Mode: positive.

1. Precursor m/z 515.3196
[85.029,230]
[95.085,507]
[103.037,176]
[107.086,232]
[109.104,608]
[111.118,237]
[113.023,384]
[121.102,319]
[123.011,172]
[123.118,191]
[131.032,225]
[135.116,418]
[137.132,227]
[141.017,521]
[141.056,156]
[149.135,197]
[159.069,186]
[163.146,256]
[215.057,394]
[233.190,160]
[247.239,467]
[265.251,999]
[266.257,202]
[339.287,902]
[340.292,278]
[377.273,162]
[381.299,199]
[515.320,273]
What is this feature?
Losses from the precursor: C6H8O6 to 339.287. Fragments with one fitting formula: 123.118 C9H15+, 121.102 C9H13+, 111.118 C8H15+, 103.037 C4H7O3+, 85.029 C4H5O2+. tR 7.0 min.

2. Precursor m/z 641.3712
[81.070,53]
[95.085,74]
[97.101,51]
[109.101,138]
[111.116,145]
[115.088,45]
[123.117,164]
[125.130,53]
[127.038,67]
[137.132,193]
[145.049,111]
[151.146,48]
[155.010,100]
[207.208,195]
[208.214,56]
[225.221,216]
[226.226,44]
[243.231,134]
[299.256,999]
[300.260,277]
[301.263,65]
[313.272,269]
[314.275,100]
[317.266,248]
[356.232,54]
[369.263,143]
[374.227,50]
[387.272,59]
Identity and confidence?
Ion formula probably C30H57O14+. tR 6.1 min.
Assigned peaks: m/z 387.272 C21H39O6+; m/z 369.263 C21H37O5+; m/z 317.266 C18H37O4+; m/z 313.272 C19H37O3+; m/z 299.256 C18H35O3+; m/z 243.231 C15H31O2+; m/z 225.221 C15H29O+; m/z 145.049 C6H9O4+; m/z 137.132 C10H17+; m/z 127.038 C6H7O3+; m/z 123.117 C9H15+; m/z 111.116 C8H15+; m/z 109.101 C8H13+; m/z 97.101 C7H13+; m/z 95.085 C7H11+; m/z 81.070 C6H9+

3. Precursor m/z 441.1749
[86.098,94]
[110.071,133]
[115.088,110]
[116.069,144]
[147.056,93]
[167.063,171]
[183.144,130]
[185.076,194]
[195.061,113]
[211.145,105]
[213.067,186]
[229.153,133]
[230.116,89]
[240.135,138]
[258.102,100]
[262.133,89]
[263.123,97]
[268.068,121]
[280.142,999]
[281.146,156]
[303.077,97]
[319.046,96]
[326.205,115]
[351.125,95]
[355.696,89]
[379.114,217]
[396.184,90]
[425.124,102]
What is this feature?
Likely formula C22H24N4O6 ([M+H]+, ion C22H25N4O6+). Likely class: Carboxylic acids and derivatives. A better scan would help confirm this. Confidence 0.89. tR 5.3 min.
Assigned peaks: m/z 263.123 C10H19N2O6+; m/z 262.133 C17H16N3+; m/z 258.102 C17H12N3+; m/z 240.135 C11H18N3O3+; m/z 230.116 C14H16NO2+; m/z 213.067 C12H9N2O2+; m/z 211.145 C11H19N2O2+; m/z 195.061 C5H11N2O6+; m/z 185.076 C4H13N2O6+; m/z 147.056 C8H7N2O+; m/z 115.088 C5H11N2O+; m/z 110.071 C5H8N3+; m/z 86.098 C5H12N+

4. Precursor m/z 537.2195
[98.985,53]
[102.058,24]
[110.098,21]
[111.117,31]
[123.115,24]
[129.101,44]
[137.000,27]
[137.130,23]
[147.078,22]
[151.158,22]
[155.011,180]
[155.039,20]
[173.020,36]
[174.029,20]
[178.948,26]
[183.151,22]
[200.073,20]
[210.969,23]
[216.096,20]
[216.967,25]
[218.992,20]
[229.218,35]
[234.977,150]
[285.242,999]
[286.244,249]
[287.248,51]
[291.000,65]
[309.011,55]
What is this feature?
Tentative formulas, best first: C22H38N2O11P+ 0.09. tR 5.7 min.

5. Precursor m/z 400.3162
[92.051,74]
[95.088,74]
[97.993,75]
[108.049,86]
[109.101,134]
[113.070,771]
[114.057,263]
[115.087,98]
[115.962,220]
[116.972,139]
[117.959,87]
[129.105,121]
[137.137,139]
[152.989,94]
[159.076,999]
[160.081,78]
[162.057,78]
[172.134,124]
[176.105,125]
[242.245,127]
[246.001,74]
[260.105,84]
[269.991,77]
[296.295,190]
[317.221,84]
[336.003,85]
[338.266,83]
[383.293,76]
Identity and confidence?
Likely formula C21H41N3O4 ([M+H]+, ion C21H42N3O4+). Likely class: Carboxylic acids and derivatives. Confidence 0.83. tR 6.5 min.
Possible structures for C21H41N3O4 [M+H]+ (probability): 0.05 Citrulline-C15:0, CCCCCCCCCCCCCCC(=O)NC(CCCNC(N)=O)C(=O)O (in silico); 0.95 none of these
Assigned peaks: m/z 383.293 C21H39N2O4+ loss of NH3; m/z 338.266 C20H36NO3+ loss of CH6N2O; m/z 296.295 C19H38NO+; m/z 242.245 C15H32NO+; m/z 172.134 C9H18NO2+; m/z 162.057 C9H8NO2+; m/z 159.076 C6H11N2O3+; m/z 115.087 C5H11N2O+; m/z 114.057 C5H8NO2+; m/z 113.070 C5H9N2O+; m/z 109.101 C8H13+; m/z 92.051 C6H6N+

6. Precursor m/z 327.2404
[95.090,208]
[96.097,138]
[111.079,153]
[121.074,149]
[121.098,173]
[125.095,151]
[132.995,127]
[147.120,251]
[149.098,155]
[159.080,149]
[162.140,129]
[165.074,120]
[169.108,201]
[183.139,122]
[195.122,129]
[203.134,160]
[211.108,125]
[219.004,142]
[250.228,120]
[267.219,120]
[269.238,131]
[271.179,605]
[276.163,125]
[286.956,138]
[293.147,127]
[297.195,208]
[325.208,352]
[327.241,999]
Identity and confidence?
Losses from the precursor: C4H8 to 271.179, C2H4O2 to 267.219. tR 7.0 min.

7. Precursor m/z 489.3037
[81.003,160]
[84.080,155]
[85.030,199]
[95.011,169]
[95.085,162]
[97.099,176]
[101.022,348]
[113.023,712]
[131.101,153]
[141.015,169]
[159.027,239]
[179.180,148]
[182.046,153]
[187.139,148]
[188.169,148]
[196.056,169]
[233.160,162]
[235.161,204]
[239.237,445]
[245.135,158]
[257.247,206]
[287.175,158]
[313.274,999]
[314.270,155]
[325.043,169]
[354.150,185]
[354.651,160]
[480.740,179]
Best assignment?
Losses from the precursor: C6H8O6 to 313.274. Fragments with one fitting formula: 97.099 C7H13+, 85.030 C4H5O2+, 84.080 C5H10N+. Often a marker: 84.080 (lysine or pipecolate immonium); isomers are possible. tR 6.5 min.

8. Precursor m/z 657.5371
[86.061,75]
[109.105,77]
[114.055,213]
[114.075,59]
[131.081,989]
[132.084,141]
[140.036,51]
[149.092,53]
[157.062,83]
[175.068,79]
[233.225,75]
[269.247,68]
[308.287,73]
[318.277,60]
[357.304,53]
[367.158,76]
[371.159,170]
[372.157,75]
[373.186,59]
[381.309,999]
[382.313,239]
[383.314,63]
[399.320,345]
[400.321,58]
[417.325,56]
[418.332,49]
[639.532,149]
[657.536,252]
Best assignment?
Ion formula probably C37H73N2O7+. Confidence 0.81. tR 6.8 min.
Assigned peaks: m/z 657.536 C37H73N2O7+ (precursor); m/z 639.532 C37H71N2O6+ loss of H2O; m/z 417.325 C23H45O6+; m/z 399.320 C22H43N2O4+; m/z 381.309 C22H41N2O3+; m/z 318.277 C21H36NO+; m/z 269.247 C17H33O2+; m/z 157.062 C6H9N2O3+; m/z 149.092 C5H13N2O3+; m/z 140.036 C6H6NO3+; m/z 131.081 C5H11N2O2+; m/z 114.055 C5H8NO2+; m/z 86.061 C4H8NO+

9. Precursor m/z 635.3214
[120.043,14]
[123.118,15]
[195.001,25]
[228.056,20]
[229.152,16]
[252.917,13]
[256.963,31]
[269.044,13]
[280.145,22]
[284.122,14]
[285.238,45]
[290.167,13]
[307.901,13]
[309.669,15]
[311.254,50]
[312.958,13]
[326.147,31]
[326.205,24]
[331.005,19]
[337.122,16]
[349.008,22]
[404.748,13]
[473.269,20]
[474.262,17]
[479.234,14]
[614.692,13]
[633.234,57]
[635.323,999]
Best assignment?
Losses from the precursor: C6H10O5 to 473.269. Fragments with one fitting formula: 123.118 C9H15+. tR 5.6 min.

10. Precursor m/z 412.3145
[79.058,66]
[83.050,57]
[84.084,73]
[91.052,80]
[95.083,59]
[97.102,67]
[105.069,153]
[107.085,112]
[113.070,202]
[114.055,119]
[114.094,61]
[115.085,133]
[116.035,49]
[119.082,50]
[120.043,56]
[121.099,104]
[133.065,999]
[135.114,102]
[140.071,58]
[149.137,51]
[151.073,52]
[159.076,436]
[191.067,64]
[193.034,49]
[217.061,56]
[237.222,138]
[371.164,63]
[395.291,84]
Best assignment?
Ion formula probably C22H42N3O4+. Confidence 0.71. tR 6.4 min.
Assigned peaks: m/z 395.291 C22H39N2O4+ loss of NH3; m/z 237.222 C16H29O+; m/z 159.076 C6H11N2O3+; m/z 151.073 C4H11N2O4+; m/z 140.071 C7H10NO2+; m/z 135.114 C5H15N2O2+; m/z 133.065 C9H9O+; m/z 121.099 C4H13N2O2+; m/z 120.043 C7H6NO+; m/z 119.082 C4H11N2O2+; m/z 116.035 C4H6NO3+; m/z 115.085 C5H11N2O+; m/z 114.055 C5H8NO2+; m/z 113.070 C5H9N2O+; m/z 107.085 C8H11+; m/z 105.069 C8H9+; m/z 97.102 C7H13+; m/z 91.052 C2H7N2O2+; m/z 83.050 C5H7O+

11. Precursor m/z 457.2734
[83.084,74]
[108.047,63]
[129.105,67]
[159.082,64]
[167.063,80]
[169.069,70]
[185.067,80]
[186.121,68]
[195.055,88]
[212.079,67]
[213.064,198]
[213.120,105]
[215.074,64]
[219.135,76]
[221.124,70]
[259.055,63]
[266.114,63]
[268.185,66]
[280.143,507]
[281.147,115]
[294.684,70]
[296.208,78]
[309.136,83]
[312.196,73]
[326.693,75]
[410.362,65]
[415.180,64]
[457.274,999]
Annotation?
Fragments with one fitting formula: 83.084 C6H11+. tR 5.4 min.

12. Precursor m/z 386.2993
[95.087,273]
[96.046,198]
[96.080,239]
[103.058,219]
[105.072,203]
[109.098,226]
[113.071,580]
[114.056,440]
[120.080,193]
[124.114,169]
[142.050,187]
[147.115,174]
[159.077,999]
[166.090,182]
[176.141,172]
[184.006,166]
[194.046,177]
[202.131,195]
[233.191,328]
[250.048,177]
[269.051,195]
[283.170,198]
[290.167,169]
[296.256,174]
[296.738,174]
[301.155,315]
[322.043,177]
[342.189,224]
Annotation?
Fragments with one fitting formula: 114.056 C5H8NO2+, 95.087 C7H11+. tR 6.2 min.

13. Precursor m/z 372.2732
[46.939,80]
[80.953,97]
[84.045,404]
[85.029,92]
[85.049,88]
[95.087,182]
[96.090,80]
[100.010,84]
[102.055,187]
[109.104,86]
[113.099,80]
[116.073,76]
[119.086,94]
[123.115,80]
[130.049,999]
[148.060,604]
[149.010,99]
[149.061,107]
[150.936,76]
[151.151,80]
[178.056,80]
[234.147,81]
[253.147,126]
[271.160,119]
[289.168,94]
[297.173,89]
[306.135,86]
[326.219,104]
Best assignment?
Likely formula C20H37NO5 ([M+H]+, ion C20H38NO5+). Confidence 0.79. tR 6.8 min.
Assigned peaks: m/z 148.060 C5H10NO4+; m/z 130.049 C5H8NO3+; m/z 123.115 C9H15+; m/z 119.086 C9H11+; m/z 102.055 C4H8NO2+; m/z 95.087 C7H11+; m/z 85.029 C4H5O2+; m/z 84.045 C4H6NO+

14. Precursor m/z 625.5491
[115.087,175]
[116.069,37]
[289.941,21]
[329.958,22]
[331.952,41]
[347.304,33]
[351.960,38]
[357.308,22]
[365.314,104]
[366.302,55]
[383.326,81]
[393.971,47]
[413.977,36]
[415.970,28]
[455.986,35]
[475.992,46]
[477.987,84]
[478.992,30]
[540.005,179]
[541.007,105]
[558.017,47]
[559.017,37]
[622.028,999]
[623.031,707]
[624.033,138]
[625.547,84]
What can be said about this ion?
Composition C37H73N2O5+; not identified further. Some main peaks are unassigned, so the spectrum may be mixed. tR 6.9 min.

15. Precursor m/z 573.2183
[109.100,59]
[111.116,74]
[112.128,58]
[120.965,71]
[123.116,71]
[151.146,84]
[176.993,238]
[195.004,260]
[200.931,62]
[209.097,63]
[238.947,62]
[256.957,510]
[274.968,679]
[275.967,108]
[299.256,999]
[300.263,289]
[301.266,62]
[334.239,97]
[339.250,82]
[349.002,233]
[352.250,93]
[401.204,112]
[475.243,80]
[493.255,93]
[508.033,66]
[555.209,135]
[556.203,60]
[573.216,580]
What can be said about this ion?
Losses from the precursor: H2O to 555.209. Fragments with one fitting formula: 111.116 C8H15+. Tentative formulas, best first: C28H37N4O5S2+ 0.39. tR 6.0 min.

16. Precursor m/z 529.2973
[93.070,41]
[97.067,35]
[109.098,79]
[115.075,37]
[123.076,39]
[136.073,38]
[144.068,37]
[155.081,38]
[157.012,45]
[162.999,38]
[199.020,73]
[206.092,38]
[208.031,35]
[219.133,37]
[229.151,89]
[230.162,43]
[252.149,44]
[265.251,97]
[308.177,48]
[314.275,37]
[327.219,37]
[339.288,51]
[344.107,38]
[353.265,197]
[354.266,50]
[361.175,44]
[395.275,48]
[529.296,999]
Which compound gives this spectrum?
Losses from the precursor: C6H8O6 to 353.265. Fragments with one fitting formula: 97.067 C6H9O+. tR 7.0 min.

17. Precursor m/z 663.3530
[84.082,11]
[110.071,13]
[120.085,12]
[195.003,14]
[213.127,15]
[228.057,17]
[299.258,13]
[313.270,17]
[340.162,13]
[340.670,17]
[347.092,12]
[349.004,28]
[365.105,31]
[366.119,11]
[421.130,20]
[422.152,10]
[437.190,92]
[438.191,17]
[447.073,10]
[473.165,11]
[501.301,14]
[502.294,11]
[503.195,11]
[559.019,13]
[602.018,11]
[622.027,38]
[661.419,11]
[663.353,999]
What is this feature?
Losses from the precursor: C6H10O5 to 501.301. Fragments with one fitting formula: 84.082 C5H10N+. tR 6.0 min.

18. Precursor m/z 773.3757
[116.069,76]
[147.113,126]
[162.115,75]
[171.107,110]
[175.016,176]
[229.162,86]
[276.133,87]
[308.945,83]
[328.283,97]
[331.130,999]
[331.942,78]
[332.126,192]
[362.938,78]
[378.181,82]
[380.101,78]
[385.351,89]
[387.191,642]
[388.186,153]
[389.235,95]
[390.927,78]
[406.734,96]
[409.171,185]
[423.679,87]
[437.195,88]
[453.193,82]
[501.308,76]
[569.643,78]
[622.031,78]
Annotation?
Possibly a dimer of the ion at 387.191. Fragments with one fitting formula: 116.069 C5H10NO2+. tR 5.8 min.

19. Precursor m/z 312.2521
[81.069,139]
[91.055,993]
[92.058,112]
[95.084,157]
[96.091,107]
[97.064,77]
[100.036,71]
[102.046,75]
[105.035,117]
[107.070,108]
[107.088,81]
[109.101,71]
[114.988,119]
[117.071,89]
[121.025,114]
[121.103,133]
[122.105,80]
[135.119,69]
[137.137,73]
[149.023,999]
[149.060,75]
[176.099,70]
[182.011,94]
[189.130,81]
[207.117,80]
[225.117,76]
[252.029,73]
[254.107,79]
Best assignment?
Fragments with one fitting formula: 107.088 C8H11+, 107.070 C4H11O3+. tR 7.0 min.

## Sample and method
Source given for the study: environmental samples
MS platform: maXis
Preparation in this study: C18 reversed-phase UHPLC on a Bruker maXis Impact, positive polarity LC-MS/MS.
Setting: cave
Material: bacterial isolate
Study: Cave Bacteria Metabolic Profiling
Keywords: Cave Bacteria
